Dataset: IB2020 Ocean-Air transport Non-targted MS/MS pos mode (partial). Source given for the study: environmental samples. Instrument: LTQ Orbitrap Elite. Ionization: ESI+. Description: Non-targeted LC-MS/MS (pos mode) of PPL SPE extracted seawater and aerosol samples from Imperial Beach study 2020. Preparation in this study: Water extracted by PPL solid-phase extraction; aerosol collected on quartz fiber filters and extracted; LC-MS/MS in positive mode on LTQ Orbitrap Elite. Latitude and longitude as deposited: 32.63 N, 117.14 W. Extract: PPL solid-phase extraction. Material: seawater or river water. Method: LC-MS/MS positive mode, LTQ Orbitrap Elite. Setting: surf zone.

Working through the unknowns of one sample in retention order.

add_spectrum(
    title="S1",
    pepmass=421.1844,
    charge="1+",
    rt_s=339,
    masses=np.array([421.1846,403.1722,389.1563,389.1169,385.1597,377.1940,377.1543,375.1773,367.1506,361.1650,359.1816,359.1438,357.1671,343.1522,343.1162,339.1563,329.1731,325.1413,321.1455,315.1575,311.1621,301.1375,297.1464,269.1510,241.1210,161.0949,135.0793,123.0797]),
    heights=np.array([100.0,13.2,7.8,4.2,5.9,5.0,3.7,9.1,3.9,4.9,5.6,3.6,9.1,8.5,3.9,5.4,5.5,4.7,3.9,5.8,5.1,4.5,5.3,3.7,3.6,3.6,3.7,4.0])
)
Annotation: Ion C22H29O8+, likely [M+H]+ of C22H28O8; structure open. Estimated probability 0.87.
Peak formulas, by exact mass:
m/z 123.0797 C8H11O+
m/z 135.0793 C9H11O+
m/z 161.0949 C11H13O+
m/z 241.1210 C16H17O2+
m/z 297.1464 C19H21O3+
m/z 311.1621 C20H23O3+
m/z 315.1575 C19H23O4+
m/z 325.1413 C20H21O4+
m/z 329.1731 C20H25O4+
m/z 343.1162 C19H19O6+
m/z 343.1522 C20H23O5+
m/z 357.1671 C21H25O5+
m/z 375.1773 C21H27O6+
m/z 377.1940 C21H29O6+
m/z 403.1722 C22H27O7+
m/z 421.1846 C22H29O8+ (precursor)

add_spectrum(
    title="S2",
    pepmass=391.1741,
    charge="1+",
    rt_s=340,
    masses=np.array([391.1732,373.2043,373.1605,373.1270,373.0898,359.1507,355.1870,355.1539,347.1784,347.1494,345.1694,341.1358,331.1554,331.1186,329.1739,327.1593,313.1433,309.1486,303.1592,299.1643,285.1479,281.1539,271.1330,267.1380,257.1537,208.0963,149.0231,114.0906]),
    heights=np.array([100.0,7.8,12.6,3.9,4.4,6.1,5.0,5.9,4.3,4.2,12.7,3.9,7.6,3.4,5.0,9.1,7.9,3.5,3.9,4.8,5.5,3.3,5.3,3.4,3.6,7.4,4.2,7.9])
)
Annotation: Ion C21H27O7+, likely [M+H]+ of C21H26O7; structure open.

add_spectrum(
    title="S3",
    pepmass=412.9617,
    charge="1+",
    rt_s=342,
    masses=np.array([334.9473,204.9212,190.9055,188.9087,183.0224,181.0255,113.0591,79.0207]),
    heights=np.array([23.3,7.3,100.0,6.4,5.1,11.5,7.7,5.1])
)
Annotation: Reads as inorganic or metal-containing ion. Estimated probability 0.80.

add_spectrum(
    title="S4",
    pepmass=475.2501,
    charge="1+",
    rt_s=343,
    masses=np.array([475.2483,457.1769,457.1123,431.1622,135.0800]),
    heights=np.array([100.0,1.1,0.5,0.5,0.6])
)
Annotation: The ion is C21H40NaO10+. This ion alone may not settle the call.

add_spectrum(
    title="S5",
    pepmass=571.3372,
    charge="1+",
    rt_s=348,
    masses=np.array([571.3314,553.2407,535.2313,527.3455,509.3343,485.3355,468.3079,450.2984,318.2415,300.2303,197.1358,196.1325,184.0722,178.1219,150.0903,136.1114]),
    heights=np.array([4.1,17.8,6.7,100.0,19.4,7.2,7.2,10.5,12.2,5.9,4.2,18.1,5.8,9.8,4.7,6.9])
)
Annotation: Precursor loses CO2 to 527.3455. Fragments with one fitting formula: 136.1114 C9H14N+. Candidate ion formulas, none certain: C32H47N2O7+ (score 0.31, explains 77%).

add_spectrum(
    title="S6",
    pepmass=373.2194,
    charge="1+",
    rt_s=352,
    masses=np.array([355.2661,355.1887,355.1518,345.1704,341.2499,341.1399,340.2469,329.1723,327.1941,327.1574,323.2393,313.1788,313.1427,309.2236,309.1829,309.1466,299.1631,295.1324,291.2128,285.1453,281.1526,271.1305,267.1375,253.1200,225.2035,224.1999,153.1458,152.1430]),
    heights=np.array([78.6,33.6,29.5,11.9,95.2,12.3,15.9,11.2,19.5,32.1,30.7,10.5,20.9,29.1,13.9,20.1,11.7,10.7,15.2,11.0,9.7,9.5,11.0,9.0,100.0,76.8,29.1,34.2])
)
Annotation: Fragments with one fitting formula: 152.1430 C10H18N+.

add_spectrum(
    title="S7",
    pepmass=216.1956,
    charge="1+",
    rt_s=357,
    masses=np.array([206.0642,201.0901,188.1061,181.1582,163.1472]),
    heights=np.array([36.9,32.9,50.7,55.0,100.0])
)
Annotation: [M+NH4]+ of C12H22O2; a weak lead is gamma-Dodecalactone, CCCCCCCCC1CCC(=O)O1 or something close to it. Estimated probability 0.55.
Peak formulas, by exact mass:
m/z 163.1472 C12H19+
m/z 181.1582 C12H21O+
Structure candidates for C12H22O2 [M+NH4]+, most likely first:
5-Dodecanolide, CCCCCCCC1CCCC(=O)O1, p=0.08
gamma-Dodecalactone, CCCCCCCCC1CCC(=O)O1, p=0.06
10-Methylundecan-4-olide, CC(C)CCCCCC1CCC(=O)O1, p=0.04
not listed, p=0.82

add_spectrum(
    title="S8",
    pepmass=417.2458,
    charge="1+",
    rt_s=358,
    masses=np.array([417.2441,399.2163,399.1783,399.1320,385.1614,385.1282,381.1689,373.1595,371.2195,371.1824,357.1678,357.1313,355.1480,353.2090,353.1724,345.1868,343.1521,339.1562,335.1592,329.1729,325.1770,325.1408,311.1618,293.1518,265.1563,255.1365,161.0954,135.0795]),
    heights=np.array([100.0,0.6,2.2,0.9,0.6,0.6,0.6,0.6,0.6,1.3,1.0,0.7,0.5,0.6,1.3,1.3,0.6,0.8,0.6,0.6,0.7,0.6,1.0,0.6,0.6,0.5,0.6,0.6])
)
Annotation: Ion formula probably C19H38NaO8+. This ion alone may not settle the call.

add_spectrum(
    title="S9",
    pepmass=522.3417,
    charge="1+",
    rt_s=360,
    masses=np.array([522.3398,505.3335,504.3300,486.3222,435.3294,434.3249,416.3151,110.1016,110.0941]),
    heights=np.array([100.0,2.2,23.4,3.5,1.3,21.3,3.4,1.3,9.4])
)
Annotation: Ion formula probably C29H48NO7+. Estimated probability 0.70.
Peak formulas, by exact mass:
m/z 416.3151 C26H42NO3+
m/z 434.3249 C26H44NO4+
m/z 504.3300 C29H46NO6+
m/z 522.3398 C29H48NO7+ (precursor)

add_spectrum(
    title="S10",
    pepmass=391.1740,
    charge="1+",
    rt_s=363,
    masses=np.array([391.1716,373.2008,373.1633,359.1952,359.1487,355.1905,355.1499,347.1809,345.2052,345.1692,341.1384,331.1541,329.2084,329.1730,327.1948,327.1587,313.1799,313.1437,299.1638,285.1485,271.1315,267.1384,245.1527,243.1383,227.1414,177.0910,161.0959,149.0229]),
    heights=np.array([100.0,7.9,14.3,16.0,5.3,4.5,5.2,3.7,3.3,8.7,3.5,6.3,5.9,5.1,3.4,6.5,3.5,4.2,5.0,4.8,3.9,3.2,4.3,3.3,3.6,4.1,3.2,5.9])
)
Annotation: The ion is C21H27O7+. A better scan would help confirm this.

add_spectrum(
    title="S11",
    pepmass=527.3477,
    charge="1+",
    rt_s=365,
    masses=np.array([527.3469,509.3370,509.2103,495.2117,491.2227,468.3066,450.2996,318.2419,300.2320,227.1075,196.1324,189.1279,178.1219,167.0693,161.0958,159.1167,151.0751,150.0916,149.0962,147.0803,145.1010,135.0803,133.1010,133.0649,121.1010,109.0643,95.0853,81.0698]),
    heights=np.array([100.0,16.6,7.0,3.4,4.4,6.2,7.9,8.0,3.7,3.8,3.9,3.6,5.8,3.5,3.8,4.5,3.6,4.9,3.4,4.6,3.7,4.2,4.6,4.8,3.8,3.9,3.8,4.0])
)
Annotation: The ion is C31H47N2O5+. A better scan would help confirm this. Estimated probability 0.95.
Peak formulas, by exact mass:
m/z 81.0698 C6H9+
m/z 95.0853 C7H11+
m/z 109.0643 C7H9O+
m/z 121.1010 C9H13+
m/z 133.0649 C9H9O+
m/z 133.1010 C10H13+
m/z 135.0803 C9H11O+
m/z 145.1010 C11H13+
m/z 147.0803 C10H11O+
m/z 149.0962 C10H13O+
m/z 150.0916 C9H12NO+
m/z 151.0751 C9H11O2+
m/z 159.1167 C12H15+
m/z 161.0958 C11H13O+
m/z 167.0693 C9H11O3+
m/z 178.1219 C11H16NO+
m/z 196.1324 C11H18NO2+
m/z 300.2320 C20H30NO+
m/z 318.2419 C20H32NO2+
m/z 450.2996 C29H40NO3+
m/z 509.3370 C31H45N2O4+
m/z 527.3469 C31H47N2O5+ (precursor)

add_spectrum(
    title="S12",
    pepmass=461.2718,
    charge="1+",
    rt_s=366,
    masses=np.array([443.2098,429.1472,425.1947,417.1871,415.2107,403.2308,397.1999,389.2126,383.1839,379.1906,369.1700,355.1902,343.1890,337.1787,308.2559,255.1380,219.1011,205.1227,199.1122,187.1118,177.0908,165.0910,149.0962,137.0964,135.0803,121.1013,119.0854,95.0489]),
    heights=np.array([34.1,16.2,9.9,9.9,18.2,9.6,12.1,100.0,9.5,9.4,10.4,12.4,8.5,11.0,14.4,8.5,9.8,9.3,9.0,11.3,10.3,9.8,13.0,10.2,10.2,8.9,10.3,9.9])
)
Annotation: Ion C21H42NaO9+, likely [M+Na]+ of C21H42O9; structure open. This ion alone may not settle the call. Estimated probability 0.88.
Peak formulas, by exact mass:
m/z 95.0489 C6H7O+
m/z 119.0854 C9H11+
m/z 121.1013 C9H13+
m/z 135.0803 C9H11O+
m/z 137.0964 C9H13O+
m/z 149.0962 C10H13O+
m/z 165.0910 C10H13O2+
m/z 177.0908 C11H13O2+
m/z 187.1118 C13H15O+
m/z 219.1011 C13H15O3+
m/z 389.2126 C17H34NaO8+

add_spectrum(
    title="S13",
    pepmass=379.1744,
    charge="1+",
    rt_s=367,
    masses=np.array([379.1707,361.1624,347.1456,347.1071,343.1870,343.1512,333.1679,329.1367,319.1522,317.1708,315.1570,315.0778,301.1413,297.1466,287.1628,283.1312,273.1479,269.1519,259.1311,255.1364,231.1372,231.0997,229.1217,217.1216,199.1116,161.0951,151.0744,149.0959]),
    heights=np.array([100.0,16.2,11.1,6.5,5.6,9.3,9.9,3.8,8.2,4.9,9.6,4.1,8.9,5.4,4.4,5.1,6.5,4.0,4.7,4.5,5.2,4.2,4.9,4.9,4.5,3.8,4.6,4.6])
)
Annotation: Precursor loses H2O to 361.1624, 2 H2O to 343.1512, CH2O2 to 333.1679, CH2O2 + H2O to 315.1570. Fragments with one fitting formula: 149.0959 C10H13O+.

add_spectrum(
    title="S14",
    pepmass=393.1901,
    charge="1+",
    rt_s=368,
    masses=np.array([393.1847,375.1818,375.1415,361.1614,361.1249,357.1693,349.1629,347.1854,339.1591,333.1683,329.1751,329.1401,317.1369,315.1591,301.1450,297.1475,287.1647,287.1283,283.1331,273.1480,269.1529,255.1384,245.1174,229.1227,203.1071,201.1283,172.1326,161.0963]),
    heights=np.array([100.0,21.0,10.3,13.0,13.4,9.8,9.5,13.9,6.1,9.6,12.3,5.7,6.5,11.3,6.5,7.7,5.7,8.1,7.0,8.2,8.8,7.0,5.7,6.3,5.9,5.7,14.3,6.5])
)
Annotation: Precursor loses C2H4O2 to 333.1683. Fragments with one fitting formula: 172.1326 C9H18NO2+.

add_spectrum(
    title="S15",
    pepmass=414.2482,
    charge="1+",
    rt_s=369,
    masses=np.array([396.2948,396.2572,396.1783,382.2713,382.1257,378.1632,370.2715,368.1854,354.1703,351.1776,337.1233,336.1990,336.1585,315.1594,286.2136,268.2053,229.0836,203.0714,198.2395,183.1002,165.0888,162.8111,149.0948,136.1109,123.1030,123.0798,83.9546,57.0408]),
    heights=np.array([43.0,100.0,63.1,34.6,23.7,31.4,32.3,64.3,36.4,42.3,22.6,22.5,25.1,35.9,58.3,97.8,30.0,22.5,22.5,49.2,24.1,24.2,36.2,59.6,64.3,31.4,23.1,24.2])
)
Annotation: Ion formula probably C21H36NO7+. A better scan would help confirm this.

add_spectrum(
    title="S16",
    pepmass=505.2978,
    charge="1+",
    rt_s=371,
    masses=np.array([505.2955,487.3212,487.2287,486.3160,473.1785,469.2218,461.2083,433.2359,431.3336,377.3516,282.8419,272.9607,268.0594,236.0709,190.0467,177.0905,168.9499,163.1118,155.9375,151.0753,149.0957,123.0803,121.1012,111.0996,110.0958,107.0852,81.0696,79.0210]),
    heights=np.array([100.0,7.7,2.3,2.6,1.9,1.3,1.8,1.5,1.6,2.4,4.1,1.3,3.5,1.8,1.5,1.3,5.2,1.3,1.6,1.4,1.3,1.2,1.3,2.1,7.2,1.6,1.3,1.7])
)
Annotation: Fragments with one fitting formula: 151.0753 C9H11O2+, 149.0957 C10H13O+, 123.0803 C8H11O+, 121.1012 C9H13+, 110.0958 C7H12N+, 107.0852 C8H11+, 81.0696 C6H9+.

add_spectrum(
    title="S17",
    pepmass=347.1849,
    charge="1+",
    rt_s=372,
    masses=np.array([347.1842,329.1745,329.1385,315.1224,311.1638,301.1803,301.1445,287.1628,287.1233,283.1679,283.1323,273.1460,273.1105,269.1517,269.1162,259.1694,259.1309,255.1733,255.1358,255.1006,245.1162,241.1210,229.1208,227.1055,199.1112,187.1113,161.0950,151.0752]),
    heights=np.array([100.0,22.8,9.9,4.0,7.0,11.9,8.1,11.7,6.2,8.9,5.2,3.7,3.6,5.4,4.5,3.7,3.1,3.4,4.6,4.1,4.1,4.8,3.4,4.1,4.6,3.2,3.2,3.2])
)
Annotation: Ion C20H27O5+, likely [M+H]+ of C20H26O5; structure open. Estimated probability 0.74.
Peak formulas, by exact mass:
m/z 151.0752 C9H11O2+
m/z 161.0950 C11H13O+
m/z 187.1113 C13H15O+
m/z 199.1112 C14H15O+
m/z 227.1055 C15H15O2+
m/z 229.1208 C15H17O2+
m/z 241.1210 C16H17O2+
m/z 245.1162 C15H17O3+
m/z 255.1733 C18H23O+
m/z 259.1309 C16H19O3+
m/z 269.1162 C17H17O3+
m/z 269.1517 C18H21O2+
m/z 273.1105 C16H17O4+
m/z 283.1323 C18H19O3+
m/z 283.1679 C19H23O2+
m/z 287.1628 C18H23O3+
m/z 311.1638 C20H23O3+
m/z 329.1745 C20H25O4+
m/z 347.1842 C20H27O5+ (precursor)

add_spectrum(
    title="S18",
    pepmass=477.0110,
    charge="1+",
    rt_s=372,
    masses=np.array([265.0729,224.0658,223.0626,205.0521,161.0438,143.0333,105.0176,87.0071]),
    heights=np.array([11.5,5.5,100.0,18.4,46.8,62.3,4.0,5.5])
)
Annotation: Fragments with one fitting formula: 161.0438 C6H9O5+, 143.0333 C6H7O4+, 87.0071 C3H3O3+.

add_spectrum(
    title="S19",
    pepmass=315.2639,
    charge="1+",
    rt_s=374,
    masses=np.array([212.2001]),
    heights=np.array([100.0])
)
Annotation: [M+H]+ of C17H34N2O3, probably 2-[3-(decanoylamino)propyl-dimethylazaniumyl]acetate, CCCCCCCCCC(=O)NCCC[N+](C)(C)CC(=O)[O-]. Estimated probability 0.72.
Peak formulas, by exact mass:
m/z 212.2001 C13H26NO+ (*CCCNC(=O)CCCCCCCCC)
Structure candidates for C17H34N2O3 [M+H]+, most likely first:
2-[3-(decanoylamino)propyl-dimethylazaniumyl]acetate, CCCCCCCCCC(=O)NCCC[N+](C)(C)CC(=O)[O-], p=0.72
not listed, p=0.28
